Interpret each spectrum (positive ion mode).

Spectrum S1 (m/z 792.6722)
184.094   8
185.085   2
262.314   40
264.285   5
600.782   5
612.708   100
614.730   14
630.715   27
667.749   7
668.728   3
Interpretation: Composition C48H90NO7+; not identified further. This scan alone may not settle the call. Some main peaks are unassigned, so the spectrum may be mixed. RT = 1420 s

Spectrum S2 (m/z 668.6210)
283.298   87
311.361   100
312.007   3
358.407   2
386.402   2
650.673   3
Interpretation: Composition C41H82NO5+; not identified further. This scan alone may not settle the call. RT = 1417 s

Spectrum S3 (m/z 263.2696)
104.993   4
132.139   100 "C7H18NO+"
146.155   2
245.154   1
Interpretation: Ion formula probably C14H35N2O2+. Estimated probability 0.74. RT = 1490 s

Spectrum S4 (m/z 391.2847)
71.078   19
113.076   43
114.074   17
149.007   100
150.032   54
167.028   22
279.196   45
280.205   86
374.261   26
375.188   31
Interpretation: Ion formula probably C24H39O4+. RT = 1498 s

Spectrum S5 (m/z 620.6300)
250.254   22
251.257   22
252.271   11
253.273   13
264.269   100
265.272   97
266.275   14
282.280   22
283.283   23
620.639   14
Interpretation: Likely inorganic or metal-containing ion. This scan alone may not settle the call. Estimated probability 0.78. RT = 1498 s

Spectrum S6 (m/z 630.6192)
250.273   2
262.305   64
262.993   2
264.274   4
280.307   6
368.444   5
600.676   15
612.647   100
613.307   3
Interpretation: Composition C42H80NO2+; not identified further. This scan alone may not settle the call. Some main peaks are unassigned, so the spectrum may be mixed. RT = 1476 s

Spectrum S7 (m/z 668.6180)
283.264   97 "C18H35O2+"
311.296   100 "C20H39O2+"
312.299   2
668.620   29 "C41H82NO5+ (precursor)"
Interpretation: Ion formula probably C41H82NO5+. RT = 1428 s

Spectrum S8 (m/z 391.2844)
97.065   5 "C6H9O+"
99.044   6 "C5H7O2+"
109.065   5 "C7H9O+"
134.094   4
149.024   100 "C8H5O3+"
150.027   52
196.159   4
294.316   12
322.234   4
359.290   4
Interpretation: C24H39O4+; most likely C24H38O4 as [M+H]+. No structure assigned. Class: Benzene and substituted derivatives. Estimated probability 0.81. RT = 1526 s.
Possible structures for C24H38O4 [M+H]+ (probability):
  Dioctyl Phthalate, CCCCCCCCOC(=O)c1ccccc1C(=O)OCCCCCCCC: 0.07
  Di-n-2-propylpentylphthalate, CCCC(CCC)COC(=O)c1ccccc1C(=O)OCC(CCC)CCC: 0.06
  Diisooctyl phthalate, CC(C)CCCCCOC(=O)c1ccccc1C(=O)OCCCCCC(C)C: 0.05
  not listed: 0.82

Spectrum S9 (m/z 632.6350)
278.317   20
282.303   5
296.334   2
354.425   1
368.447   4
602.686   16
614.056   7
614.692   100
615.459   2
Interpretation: Ion formula probably C42H82NO2+. This scan alone may not settle the call. Some main peaks are unassigned, so the spectrum may be mixed. RT = 1509 s

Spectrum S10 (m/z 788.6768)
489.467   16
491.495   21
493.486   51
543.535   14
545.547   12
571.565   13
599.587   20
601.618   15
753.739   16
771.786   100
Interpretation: Ion formula probably C49H90NO6+. This scan alone may not settle the call. RT = 1539 s

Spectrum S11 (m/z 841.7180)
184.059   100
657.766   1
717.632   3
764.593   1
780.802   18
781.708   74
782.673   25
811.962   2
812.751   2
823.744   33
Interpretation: Composition C49H98N2O6P+; not identified further. This scan alone may not settle the call. RT = 1459 s

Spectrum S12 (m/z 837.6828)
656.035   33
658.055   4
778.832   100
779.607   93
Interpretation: Ion formula probably C47H95N2NaO6P+. Some main peaks are unassigned, so the spectrum may be mixed. RT = 1449 s

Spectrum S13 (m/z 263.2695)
104.992   4
132.139   100 "C7H18NO+"
146.155   2
245.116   1
245.155   2
245.227   1
Interpretation: Ion formula probably C14H35N2O2+. Estimated probability 0.74. RT = 1512 s

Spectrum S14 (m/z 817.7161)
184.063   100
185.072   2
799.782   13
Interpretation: Composition C47H98N2O6P+; not identified further. This scan alone may not settle the call. RT = 1469 s

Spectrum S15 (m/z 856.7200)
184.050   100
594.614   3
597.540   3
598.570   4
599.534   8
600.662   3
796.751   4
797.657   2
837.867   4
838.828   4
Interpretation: Ion formula probably C50H99NO7P+. This scan alone may not settle the call. Estimated probability 0.73. RT = 1497 s

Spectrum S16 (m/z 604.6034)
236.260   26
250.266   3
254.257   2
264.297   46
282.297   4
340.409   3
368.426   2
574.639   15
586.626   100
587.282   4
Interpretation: Ion formula probably C40H78NO2+. This scan alone may not settle the call. Some main peaks are unassigned, so the spectrum may be mixed. RT = 1477 s

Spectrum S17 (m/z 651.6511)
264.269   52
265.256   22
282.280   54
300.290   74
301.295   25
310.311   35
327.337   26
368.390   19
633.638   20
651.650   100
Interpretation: Likely inorganic or metal-containing ion. This scan alone may not settle the call. Estimated probability 0.78. RT = 1436 s

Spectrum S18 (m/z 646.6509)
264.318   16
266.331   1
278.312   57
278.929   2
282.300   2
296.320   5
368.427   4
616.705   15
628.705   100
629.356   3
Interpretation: Composition C43H84NO2+; not identified further. This scan alone may not settle the call. Some main peaks are unassigned, so the spectrum may be mixed. RT = 1531 s

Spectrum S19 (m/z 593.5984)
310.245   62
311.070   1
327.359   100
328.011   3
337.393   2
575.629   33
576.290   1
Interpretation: Ion formula probably C38H77N2O2+. This scan alone may not settle the call. RT = 1433 s

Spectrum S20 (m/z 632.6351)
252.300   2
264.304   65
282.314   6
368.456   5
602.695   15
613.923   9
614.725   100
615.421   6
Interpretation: Ion formula probably C42H82NO2+. This scan alone may not settle the call. Some main peaks are unassigned, so the spectrum may be mixed. RT = 1528 s

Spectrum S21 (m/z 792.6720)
252.270   13 "C17H34N+"
264.269   100 "C18H34N+"
265.273   11
266.285   1
282.280   13 "C18H36NO+"
283.283   2
612.611   3
614.626   5 "C42H80NO+"
615.629   1
630.621   3
Interpretation: Probably HexCer 42:2;O2, C48H91NO8, as [M+H-H2O]+. Estimated probability 0.81. RT = 1406 s

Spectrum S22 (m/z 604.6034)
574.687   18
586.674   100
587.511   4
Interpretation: Ion formula probably C40H78NO2+. This scan alone may not settle the call. Some main peaks are unassigned, so the spectrum may be mixed. RT = 1468 s

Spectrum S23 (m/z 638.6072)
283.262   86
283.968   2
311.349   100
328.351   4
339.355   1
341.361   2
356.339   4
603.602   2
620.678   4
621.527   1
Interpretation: Ion formula probably C40H80NO4+. RT = 1418 s

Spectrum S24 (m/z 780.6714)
250.298   4
264.305   50
354.389   2
588.632   4
600.620   100
602.616   15
618.611   28 "C45H78+•"
655.638   4
737.551   5
780.671   4 "C47H90NO7+ (precursor)"
Interpretation: C47H90NO7+; most likely C47H91NO8 as [M+H-H2O]+. No structure assigned. Class: Sphingolipids. This scan alone may not settle the call. Estimated probability 0.92. RT = 1439 s

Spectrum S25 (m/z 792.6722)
184.074   12 "C9H12O4+•"
185.078   4
250.254   11 "C17H32N+"
262.254   100 "C18H32N+"
264.269   15 "C18H34N+"
280.264   11 "C18H34NO+"
368.390   3
614.625   5 "C42H80NO+"
630.622   3
667.622   3
Interpretation: Tentatively the lipid HexCer 42:2;O2 (C48H91NO8, [M+H-H2O]+). Estimated probability 0.61. RT = 1420 s

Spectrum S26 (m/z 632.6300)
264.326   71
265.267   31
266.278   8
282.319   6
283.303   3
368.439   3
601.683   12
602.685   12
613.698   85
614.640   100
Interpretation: Likely inorganic or metal-containing ion. This scan alone may not settle the call. Estimated probability 0.78. RT = 1467 s

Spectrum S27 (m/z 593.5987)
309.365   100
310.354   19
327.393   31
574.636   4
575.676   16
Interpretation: Ion formula probably C38H77N2O2+. This scan alone may not settle the call. Some main peaks are unassigned, so the spectrum may be mixed. RT = 1443 s

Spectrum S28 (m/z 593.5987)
237.241   1
309.327   23 "C20H41N2+"
310.311   100 "C20H40NO+"
327.338   31 "C20H43N2O+"
Interpretation: [M+H]+ of C38H76N2O2; probably CCCCCCCCCCCCCCCCCC(=O)NCCNC(=O)CCCCCCCCCCCCCCCCC or a near isomer. Class: Fatty Acyls. Estimated probability 0.75. RT = 1442 s.
Possible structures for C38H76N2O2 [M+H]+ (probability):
  CCCCCCCCCCCCCCCCCC(=O)NCCNC(=O)CCCCCCCCCCCCCCCCC: 0.75
  not listed: 0.25

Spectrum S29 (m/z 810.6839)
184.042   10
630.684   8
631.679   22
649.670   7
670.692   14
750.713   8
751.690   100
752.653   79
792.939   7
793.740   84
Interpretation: Ion formula probably C48H92NO8+. This scan alone may not settle the call. Some main peaks are unassigned, so the spectrum may be mixed. RT = 1409 s

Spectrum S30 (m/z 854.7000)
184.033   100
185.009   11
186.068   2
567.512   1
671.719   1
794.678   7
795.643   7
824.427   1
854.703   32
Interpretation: Ion formula probably C50H97NO7P+. This scan alone may not settle the call. RT = 1436 s

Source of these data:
Source: Homo sapiens
MS platform: LTQ Velos ETD
Method: LC-MS/MS lipidomics, positive mode
Material: blood plasma
Project: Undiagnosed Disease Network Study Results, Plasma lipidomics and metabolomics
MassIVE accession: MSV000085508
